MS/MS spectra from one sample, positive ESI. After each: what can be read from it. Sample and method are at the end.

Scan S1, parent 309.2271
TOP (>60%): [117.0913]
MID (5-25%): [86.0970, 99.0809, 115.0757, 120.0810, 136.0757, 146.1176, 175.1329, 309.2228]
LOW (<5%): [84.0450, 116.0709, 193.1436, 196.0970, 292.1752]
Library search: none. No formula scored well. Low-mass fragments fit 146.1176 C7H16NO2+, 136.0757 C8H10NO+, 117.0913 C6H13O2+, 99.0809 C6H11O+, 86.0970 C5H12N+. Often a marker: 86.0970 (leucine or isoleucine immonium); isomers are possible. Elutes at 5.4 min.

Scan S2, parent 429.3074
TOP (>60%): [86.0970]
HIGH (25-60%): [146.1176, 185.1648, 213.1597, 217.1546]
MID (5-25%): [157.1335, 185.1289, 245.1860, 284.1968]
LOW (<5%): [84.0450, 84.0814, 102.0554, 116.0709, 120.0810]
Likely formula C21H40N4O5 ([M+H]+, ion C21H41N4O5+). (p = 0.85). Elutes at 5.2 min.
Annotated peaks: 284.1968: C14H26N3O3+ | 245.1860: C12H25N2O3+ | 217.1546: C10H21N2O3+ | 213.1597: C11H21N2O2+ | 185.1648: C10H21N2O+ | 185.1289: C9H17N2O2+ | 157.1335: C8H17N2O+ | 146.1176: C7H16NO2+ | 116.0709: C5H10NO2+ | 86.0970: C5H12N+ | 84.0450: C4H6NO+

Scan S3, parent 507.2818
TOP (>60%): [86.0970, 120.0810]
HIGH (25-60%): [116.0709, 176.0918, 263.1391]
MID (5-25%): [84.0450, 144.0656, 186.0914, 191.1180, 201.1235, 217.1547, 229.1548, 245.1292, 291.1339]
Likely formula C25H38N4O7 ([M+H]+, ion C25H39N4O7+). This scan alone may not settle the call. (p = 0.78). Elutes at 5.4 min.
Annotated peaks: 291.1339: C15H19N2O4+ | 263.1391: C14H19N2O3+ | 245.1292: C14H17N2O2+ | 229.1548: C11H21N2O3+ | 217.1547: C10H21N2O3+ | 201.1235: C9H17N2O3+ | 191.1180: C11H15N2O+ | 186.0914: C12H12NO+ | 176.0918: C7H14NO4+ | 144.0656: C6H10NO3+ | 116.0709: C5H10NO2+ | 86.0970: C5H12N+ | 84.0450: C4H6NO+

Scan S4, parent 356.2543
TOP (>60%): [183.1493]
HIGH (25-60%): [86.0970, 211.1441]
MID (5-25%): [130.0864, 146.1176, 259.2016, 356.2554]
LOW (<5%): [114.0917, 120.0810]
Likely formula C18H33N3O4 ([M+H]+, ion C18H34N3O4+). This scan alone may not settle the call. (p = 0.90). Elutes at 5.2 min.
Annotated peaks: 356.2554: C18H34N3O4+ precursor | 259.2016: C13H27N2O3+ | 211.1441: C11H19N2O2+ | 183.1493: C10H19N2O+ | 146.1176: C7H16NO2+ | 130.0864: C6H12NO2+ | 86.0970: C5H12N+

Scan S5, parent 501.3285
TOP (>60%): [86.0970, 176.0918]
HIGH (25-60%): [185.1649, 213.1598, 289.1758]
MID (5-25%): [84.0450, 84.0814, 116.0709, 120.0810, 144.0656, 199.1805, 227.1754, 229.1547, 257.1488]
Ion formula probably C24H45N4O7+. (p = 0.65). Elutes at 5.4 min.
Annotated peaks: 289.1758: C13H25N2O5+ | 229.1547: C11H21N2O3+ | 227.1754: C12H23N2O2+ | 213.1598: C11H21N2O2+ | 199.1805: C11H23N2O+ | 185.1649: C10H21N2O+ | 176.0918: C7H14NO4+ | 144.0656: C6H10NO3+ | 116.0709: C5H10NO2+ | 86.0970: C5H12N+ | 84.0814: C5H10N+ | 84.0450: C4H6NO+

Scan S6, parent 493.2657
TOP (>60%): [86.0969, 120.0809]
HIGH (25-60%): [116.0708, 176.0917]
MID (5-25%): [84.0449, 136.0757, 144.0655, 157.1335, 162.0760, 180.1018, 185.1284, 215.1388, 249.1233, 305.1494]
Ion formula probably C24H37N4O7+. (p = 0.51). Elutes at 5.3 min.
Annotated peaks: 305.1494: C16H21N2O4+ | 249.1233: C13H17N2O3+ | 215.1388: C10H19N2O3+ | 185.1284: C9H17N2O2+ | 180.1018: C10H14NO2+ | 176.0917: C7H14NO4+ | 162.0760: C6H12NO4+ | 157.1335: C8H17N2O+ | 144.0655: C6H10NO3+ | 136.0757: C8H10NO+ | 116.0708: C5H10NO2+ | 86.0969: C5H12N+ | 84.0449: C4H6NO+

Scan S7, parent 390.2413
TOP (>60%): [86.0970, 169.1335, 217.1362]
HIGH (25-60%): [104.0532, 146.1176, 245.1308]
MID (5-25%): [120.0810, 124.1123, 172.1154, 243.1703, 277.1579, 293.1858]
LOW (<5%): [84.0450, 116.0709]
Likely formula C18H35N3O4S ([M+H]+, ion C18H36N3O4S+). This scan alone may not settle the call. (p = 0.81). Elutes at 5.7 min.
Annotated peaks: 293.1858: C16H25N2O3+ | 277.1579: C12H25N2O3S+ | 243.1703: C12H23N2O3+ | 217.1362: C10H21N2OS+ | 172.1154: C9H18NS+ | 169.1335: C9H17N2O+ | 146.1176: C7H16NO2+ | 124.1123: C8H14N+ | 116.0709: C5H10NO2+ | 104.0532: C4H10NS+ | 86.0970: C5H12N+ | 84.0450: C4H6NO+

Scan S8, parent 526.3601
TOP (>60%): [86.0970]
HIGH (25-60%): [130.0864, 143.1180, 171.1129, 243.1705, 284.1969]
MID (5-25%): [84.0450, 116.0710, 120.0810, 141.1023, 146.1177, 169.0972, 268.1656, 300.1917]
Likely formula C26H47N5O6 ([M+H]+, ion C26H48N5O6+). Likely class: Polypeptides. This scan alone may not settle the call. (p = 0.86). Elutes at 5.8 min.
Annotated peaks: 300.1917: C14H26N3O4+ | 284.1969: C14H26N3O3+ | 268.1656: C13H22N3O3+ | 243.1705: C12H23N2O3+ | 171.1129: C8H15N2O2+ | 169.0972: C8H13N2O2+ | 146.1177: C7H16NO2+ | 143.1180: C7H15N2O+ | 141.1023: C7H13N2O+ | 130.0864: C6H12NO2+ | 116.0710: C5H10NO2+ | 86.0970: C5H12N+ | 84.0450: C4H6NO+

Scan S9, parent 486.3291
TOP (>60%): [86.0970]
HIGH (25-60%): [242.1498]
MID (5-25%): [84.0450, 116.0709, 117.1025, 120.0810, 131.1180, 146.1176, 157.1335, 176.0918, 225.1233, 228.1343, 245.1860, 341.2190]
Likely formula C23H43N5O6 ([M+H]+, ion C23H44N5O6+). This scan alone may not settle the call. (p = 0.84). Elutes at 5.3 min.
Annotated peaks: 341.2190: C16H29N4O4+ | 245.1860: C12H25N2O3+ | 242.1498: C11H20N3O3+ | 228.1343: C10H18N3O3+ | 225.1233: C11H17N2O3+ | 176.0918: C7H14NO4+ | 157.1335: C8H17N2O+ | 146.1176: C7H16NO2+ | 131.1180: C6H15N2O+ | 117.1025: C5H13N2O+ | 116.0709: C5H10NO2+ | 86.0970: C5H12N+ | 84.0450: C4H6NO+

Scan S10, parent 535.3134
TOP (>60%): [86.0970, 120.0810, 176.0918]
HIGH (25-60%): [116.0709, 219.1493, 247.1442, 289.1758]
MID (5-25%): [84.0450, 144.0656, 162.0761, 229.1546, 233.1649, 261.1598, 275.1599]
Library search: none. No formula scored well. Low-mass fragments fit 162.0761 C6H12NO4+, 144.0656 C6H10NO3+, 116.0709 C5H10NO2+, 86.0970 C5H12N+, 84.0450 C4H6NO+. Often a marker: 86.0970 (leucine or isoleucine immonium), 84.0450 (glutamate or glutamine fragment); isomers are possible. Elutes at 5.8 min.

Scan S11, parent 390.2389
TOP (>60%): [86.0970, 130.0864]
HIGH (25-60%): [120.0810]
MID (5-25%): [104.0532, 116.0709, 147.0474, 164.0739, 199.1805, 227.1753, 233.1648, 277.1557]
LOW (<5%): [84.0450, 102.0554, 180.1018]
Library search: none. Ranked ion formulas (unconfirmed): C21H32N3O4+, score 0.53. The first would be C21H31N3O4 as [M+H]+. If C21H32N3O4+: peaks explained: 277.1557 C15H21N2O3+, 233.1648 C14H21N2O+, 227.1753 C12H23N2O2+, 199.1805 C11H23N2O+, 180.1018 C10H14NO2+, 130.0864 C6H12NO2+, 116.0709 C5H10NO2+, 86.0970 C5H12N+, 84.0450 C4H6NO+. Elutes at 5.3 min.

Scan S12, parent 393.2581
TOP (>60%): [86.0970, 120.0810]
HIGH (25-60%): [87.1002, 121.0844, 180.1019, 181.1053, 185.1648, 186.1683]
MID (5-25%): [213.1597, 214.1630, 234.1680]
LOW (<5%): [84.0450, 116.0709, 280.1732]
Likely formula C21H33N3O4 ([M+H]+, ion C21H34N3O4+). Likely class: Polypeptides. What was isolated is the M+1 isotope of that ion. (p = 0.87). Elutes at 5.8 min.

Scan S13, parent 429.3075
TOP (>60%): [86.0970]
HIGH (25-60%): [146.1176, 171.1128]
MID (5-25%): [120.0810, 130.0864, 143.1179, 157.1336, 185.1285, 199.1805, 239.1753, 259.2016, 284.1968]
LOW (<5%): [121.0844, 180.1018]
Likely formula C21H40N4O5 ([M+H]+, ion C21H41N4O5+). (p = 0.85). Elutes at 5.6 min.
Annotated peaks: 284.1968: C14H26N3O3+ | 259.2016: C13H27N2O3+ | 239.1753: C13H23N2O2+ | 199.1805: C11H23N2O+ | 185.1285: C9H17N2O2+ | 180.1018: C10H14NO2+ | 171.1128: C8H15N2O2+ | 157.1336: C8H17N2O+ | 146.1176: C7H16NO2+ | 143.1179: C7H15N2O+ | 130.0864: C6H12NO2+ | 86.0970: C5H12N+

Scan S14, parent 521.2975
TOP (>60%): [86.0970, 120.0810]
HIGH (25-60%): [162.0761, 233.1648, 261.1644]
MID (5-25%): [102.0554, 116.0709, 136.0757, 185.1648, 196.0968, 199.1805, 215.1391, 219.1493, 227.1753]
Likely formula C26H40N4O7 ([M+H]+, ion C26H41N4O7+). This scan alone may not settle the call. (p = 0.85). Elutes at 5.6 min.
Annotated peaks: 261.1644: C20H21+ | 233.1648: C14H21N2O+ | 227.1753: C12H23N2O2+ | 219.1493: C13H19N2O+ | 215.1391: C10H19N2O3+ | 199.1805: C11H23N2O+ | 196.0968: C10H14NO3+ | 185.1648: C10H21N2O+ | 162.0761: C6H12NO4+ | 136.0757: C8H10NO+ | 116.0709: C5H10NO2+ | 102.0554: C4H8NO2+ | 86.0970: C5H12N+

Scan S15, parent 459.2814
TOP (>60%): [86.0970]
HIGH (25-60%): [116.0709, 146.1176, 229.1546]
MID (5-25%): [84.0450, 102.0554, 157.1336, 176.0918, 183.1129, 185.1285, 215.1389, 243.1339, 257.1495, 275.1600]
Ion formula probably C21H39N4O7+. (p = 0.55). Elutes at 5.1 min.
Annotated peaks: 275.1600: C12H23N2O5+ | 257.1495: C12H21N2O4+ | 243.1339: C11H19N2O4+ | 229.1546: C11H21N2O3+ | 215.1389: C10H19N2O3+ | 185.1285: C9H17N2O2+ | 183.1129: C9H15N2O2+ | 176.0918: C7H14NO4+ | 157.1336: C8H17N2O+ | 146.1176: C7H16NO2+ | 116.0709: C5H10NO2+ | 102.0554: C4H8NO2+ | 86.0970: C5H12N+ | 84.0450: C4H6NO+

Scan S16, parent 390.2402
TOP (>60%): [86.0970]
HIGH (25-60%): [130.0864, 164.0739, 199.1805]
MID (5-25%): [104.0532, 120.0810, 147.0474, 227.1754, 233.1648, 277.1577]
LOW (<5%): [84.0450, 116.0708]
Likely formula C18H35N3O4S ([M+H]+, ion C18H36N3O4S+). (p = 0.86). Elutes at 5.1 min.
Annotated peaks: 277.1577: C12H25N2O3S+ | 227.1754: C12H23N2O2+ | 199.1805: C11H23N2O+ | 164.0739: C6H14NO2S+ | 147.0474: C6H11O2S+ | 130.0864: C6H12NO2+ | 104.0532: C4H10NS+ | 86.0970: C5H12N+

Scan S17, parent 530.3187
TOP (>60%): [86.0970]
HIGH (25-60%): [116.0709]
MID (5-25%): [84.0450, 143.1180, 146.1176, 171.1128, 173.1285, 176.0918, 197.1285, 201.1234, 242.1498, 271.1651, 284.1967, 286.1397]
Ion formula probably C24H44N5O8+. This scan alone may not settle the call. (p = 0.73). Elutes at 5.1 min.
Annotated peaks: 286.1397: C12H20N3O5+ | 284.1967: C14H26N3O3+ | 271.1651: C13H23N2O4+ | 242.1498: C11H20N3O3+ | 201.1234: C9H17N2O3+ | 197.1285: C10H17N2O2+ | 176.0918: C7H14NO4+ | 173.1285: C8H17N2O2+ | 171.1128: C8H15N2O2+ | 146.1176: C7H16NO2+ | 143.1180: C7H15N2O+ | 116.0709: C5H10NO2+ | 86.0970: C5H12N+ | 84.0450: C4H6NO+

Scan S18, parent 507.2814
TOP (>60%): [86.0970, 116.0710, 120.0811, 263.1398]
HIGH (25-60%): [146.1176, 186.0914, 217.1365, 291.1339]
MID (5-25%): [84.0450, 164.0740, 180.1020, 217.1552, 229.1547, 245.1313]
Likely formula C25H38N4O7 ([M+H]+, ion C25H39N4O7+). Likely class: Polypeptides. This scan alone may not settle the call. (p = 0.91). Elutes at 5.6 min.
Annotated peaks: 291.1339: C15H19N2O4+ | 263.1398: C14H19N2O3+ | 229.1547: C11H21N2O3+ | 217.1552: C10H21N2O3+ | 186.0914: C12H12NO+ | 180.1020: C10H14NO2+ | 146.1176: C7H16NO2+ | 116.0710: C5H10NO2+ | 86.0970: C5H12N+ | 84.0450: C4H6NO+

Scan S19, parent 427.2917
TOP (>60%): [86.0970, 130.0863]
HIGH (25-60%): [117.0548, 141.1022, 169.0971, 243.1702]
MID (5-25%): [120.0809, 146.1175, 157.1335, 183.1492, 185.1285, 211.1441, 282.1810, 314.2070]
Ion formula probably C21H39N4O5+. Another ion of the same compound would help confirm this. (p = 0.81). Elutes at 5.2 min.
Annotated peaks: 314.2070: C15H28N3O4+ | 282.1810: C14H24N3O3+ | 243.1702: C12H23N2O3+ | 211.1441: C11H19N2O2+ | 185.1285: C9H17N2O2+ | 183.1492: C10H19N2O+ | 169.0971: C8H13N2O2+ | 157.1335: C8H17N2O+ | 146.1175: C7H16NO2+ | 141.1022: C7H13N2O+ | 130.0863: C6H12NO2+ | 117.0548: C5H9O3+ | 86.0970: C5H12N+

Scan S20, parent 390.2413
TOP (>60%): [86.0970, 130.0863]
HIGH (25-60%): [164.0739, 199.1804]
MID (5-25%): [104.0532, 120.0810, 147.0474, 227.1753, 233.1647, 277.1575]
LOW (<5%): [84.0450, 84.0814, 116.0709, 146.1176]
Likely formula C18H35N3O4S ([M+H]+, ion C18H36N3O4S+). This scan alone may not settle the call. (p = 0.79). Elutes at 5.2 min.
Annotated peaks: 277.1575: C12H25N2O3S+ | 227.1753: C12H23N2O2+ | 199.1804: C11H23N2O+ | 164.0739: C6H14NO2S+ | 147.0474: C6H11O2S+ | 130.0863: C6H12NO2+ | 116.0709: C5H10NO2+ | 104.0532: C4H10NS+ | 86.0970: C5H12N+

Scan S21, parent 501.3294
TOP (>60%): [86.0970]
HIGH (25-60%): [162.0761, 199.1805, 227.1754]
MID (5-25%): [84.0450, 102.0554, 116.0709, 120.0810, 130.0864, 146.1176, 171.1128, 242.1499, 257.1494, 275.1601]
Ion formula probably C24H45N4O7+. This scan alone may not settle the call. (p = 0.73). Elutes at 5.8 min.
Annotated peaks: 275.1601: C12H23N2O5+ | 257.1494: C12H21N2O4+ | 242.1499: C11H20N3O3+ | 227.1754: C12H23N2O2+ | 199.1805: C11H23N2O+ | 171.1128: C8H15N2O2+ | 162.0761: C6H12NO4+ | 146.1176: C7H16NO2+ | 130.0864: C6H12NO2+ | 116.0709: C5H10NO2+ | 102.0554: C4H8NO2+ | 86.0970: C5H12N+ | 84.0450: C4H6NO+

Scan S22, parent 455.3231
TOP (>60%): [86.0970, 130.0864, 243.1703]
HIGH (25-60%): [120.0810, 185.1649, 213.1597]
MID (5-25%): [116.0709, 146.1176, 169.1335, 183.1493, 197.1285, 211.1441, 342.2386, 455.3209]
Likely formula C23H42N4O5 ([M+H]+, ion C23H43N4O5+). (p = 0.84). Elutes at 5.7 min.
Annotated peaks: 455.3209: C23H43N4O5+ precursor | 342.2386: C17H32N3O4+ | 243.1703: C12H23N2O3+ | 213.1597: C11H21N2O2+ | 211.1441: C11H19N2O2+ | 197.1285: C10H17N2O2+ | 185.1649: C10H21N2O+ | 183.1493: C10H19N2O+ | 169.1335: C9H17N2O+ | 146.1176: C7H16NO2+ | 130.0864: C6H12NO2+ | 116.0709: C5H10NO2+ | 86.0970: C5H12N+

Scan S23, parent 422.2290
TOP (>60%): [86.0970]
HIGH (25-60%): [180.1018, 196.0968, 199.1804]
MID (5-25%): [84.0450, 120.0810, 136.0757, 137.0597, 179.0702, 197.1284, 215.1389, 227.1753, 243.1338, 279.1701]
Likely formula C21H31N3O6 ([M+H]+, ion C21H32N3O6+). This scan alone may not settle the call. (p = 0.85). Elutes at 5.1 min.
Annotated peaks: 279.1701: C15H23N2O3+ | 243.1338: C11H19N2O4+ | 227.1753: C12H23N2O2+ | 215.1389: C10H19N2O3+ | 199.1804: C11H23N2O+ | 197.1284: C10H17N2O2+ | 196.0968: C10H14NO3+ | 180.1018: C10H14NO2+ | 179.0702: C10H11O3+ | 137.0597: C8H9O2+ | 136.0757: C8H10NO+ | 86.0970: C5H12N+ | 84.0450: C4H6NO+

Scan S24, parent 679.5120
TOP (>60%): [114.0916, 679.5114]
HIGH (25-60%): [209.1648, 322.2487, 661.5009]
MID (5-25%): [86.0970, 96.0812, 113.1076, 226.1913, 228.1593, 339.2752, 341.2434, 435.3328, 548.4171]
Ion formula probably C36H67N6O6+. (p = 0.68). Elutes at 5.2 min.
Annotated peaks: 679.5114: C36H67N6O6+ precursor | 661.5009: C36H65N6O5+ | 548.4171: C30H54N5O4+ | 435.3328: C24H43N4O3+ | 341.2434: C18H33N2O4+ | 339.2752: C18H35N4O2+ | 322.2487: C18H32N3O2+ | 228.1593: C12H22NO3+ | 226.1913: C12H24N3O+ | 209.1648: C12H21N2O+ | 114.0916: C6H12NO+ | 113.1076: C6H13N2+ | 96.0812: C6H10N+ | 86.0970: C5H12N+

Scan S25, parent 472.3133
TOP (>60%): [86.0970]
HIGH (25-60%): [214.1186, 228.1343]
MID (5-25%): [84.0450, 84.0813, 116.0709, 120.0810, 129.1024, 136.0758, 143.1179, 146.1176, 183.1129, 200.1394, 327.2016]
Likely formula C22H41N5O6 ([M+H]+, ion C22H42N5O6+). This scan alone may not settle the call. (p = 0.89). Elutes at 5.3 min.
Annotated peaks: 228.1343: C10H18N3O3+ | 214.1186: C9H16N3O3+ | 200.1394: C9H18N3O2+ | 183.1129: C9H15N2O2+ | 146.1176: C7H16NO2+ | 143.1179: C7H15N2O+ | 136.0758: C8H10NO+ | 129.1024: C6H13N2O+ | 116.0709: C5H10NO2+ | 86.0970: C5H12N+ | 84.0813: C5H10N+ | 84.0450: C4H6NO+

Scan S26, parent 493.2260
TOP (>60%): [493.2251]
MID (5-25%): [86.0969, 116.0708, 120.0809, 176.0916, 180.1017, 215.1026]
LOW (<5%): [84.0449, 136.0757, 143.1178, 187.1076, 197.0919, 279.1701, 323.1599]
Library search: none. No formula scored well. Low-mass fragments fit 143.1178 C7H15N2O+, 136.0757 C8H10NO+, 116.0708 C5H10NO2+, 86.0969 C5H12N+, 84.0449 C4H6NO+. Often a marker: 136.0757 (tyrosine immonium), 86.0969 (leucine or isoleucine immonium), 84.0449 (glutamate or glutamine fragment); isomers are possible. Elutes at 5.4 min.

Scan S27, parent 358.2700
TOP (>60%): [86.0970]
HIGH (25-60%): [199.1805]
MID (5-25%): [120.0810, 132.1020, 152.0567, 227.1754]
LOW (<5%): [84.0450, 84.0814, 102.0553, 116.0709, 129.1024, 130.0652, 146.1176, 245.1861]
Likely formula C18H35N3O4 ([M+H]+, ion C18H36N3O4+). (p = 0.96). Elutes at 5.1 min.
Annotated peaks: 245.1861: C12H25N2O3+ | 227.1754: C12H23N2O2+ | 199.1805: C11H23N2O+ | 146.1176: C7H16NO2+ | 132.1020: C6H14NO2+ | 86.0970: C5H12N+ | 84.0814: C5H10N+
Ranked candidates for C18H35N3O4 [M+H]+: Leu-leu-leu, CC(C)CC(N)C(=O)NC(CC(C)C)C(=O)NC(CC(C)C)C(=O)O (0.15) | Ile-Ile-Ile, CCC(C)C(N)C(=O)NC(C(=O)NC(C(=O)O)C(C)CC)C(C)CC (0.04) | none of these (0.81)

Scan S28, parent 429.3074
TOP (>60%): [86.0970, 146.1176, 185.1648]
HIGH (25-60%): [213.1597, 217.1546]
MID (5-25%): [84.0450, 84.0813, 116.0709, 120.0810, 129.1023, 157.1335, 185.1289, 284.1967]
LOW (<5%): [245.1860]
Likely formula C21H40N4O5 ([M+H]+, ion C21H41N4O5+). (p = 0.85). Elutes at 5.4 min.
Annotated peaks: 284.1967: C14H26N3O3+ | 245.1860: C12H25N2O3+ | 217.1546: C10H21N2O3+ | 213.1597: C11H21N2O2+ | 185.1648: C10H21N2O+ | 185.1289: C9H17N2O2+ | 157.1335: C8H17N2O+ | 146.1176: C7H16NO2+ | 129.1023: C6H13N2O+ | 116.0709: C5H10NO2+ | 86.0970: C5H12N+ | 84.0813: C5H10N+ | 84.0450: C4H6NO+

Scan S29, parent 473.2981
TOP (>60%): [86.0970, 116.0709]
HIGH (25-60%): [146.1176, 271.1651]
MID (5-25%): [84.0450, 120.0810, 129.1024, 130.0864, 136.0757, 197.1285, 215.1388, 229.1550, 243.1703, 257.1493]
Ion formula probably C22H41N4O7+. This scan alone may not settle the call. (p = 0.61). Elutes at 5.2 min.
Annotated peaks: 271.1651: C13H23N2O4+ | 257.1493: C12H21N2O4+ | 243.1703: C12H23N2O3+ | 229.1550: C11H21N2O3+ | 215.1388: C10H19N2O3+ | 197.1285: C10H17N2O2+ | 146.1176: C7H16NO2+ | 136.0757: C8H10NO+ | 130.0864: C6H12NO2+ | 129.1024: C6H13N2O+ | 116.0709: C5H10NO2+ | 86.0970: C5H12N+ | 84.0450: C4H6NO+

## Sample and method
Study organism: Lingulodinium
Instrument: Q Exactive
Preparation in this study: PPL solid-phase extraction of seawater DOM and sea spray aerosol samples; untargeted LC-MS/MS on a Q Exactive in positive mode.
Study design: Environmental metabolomics of seawater dissolved organic matter and sea spray aerosol collected during a spring dinoflagellate red tide at a coastal pier. Samples were taken on successive days to follow changes over the bloom.
Material: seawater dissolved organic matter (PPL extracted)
Method: positive mode
Setting: coastal pier, red tide bloom
Project: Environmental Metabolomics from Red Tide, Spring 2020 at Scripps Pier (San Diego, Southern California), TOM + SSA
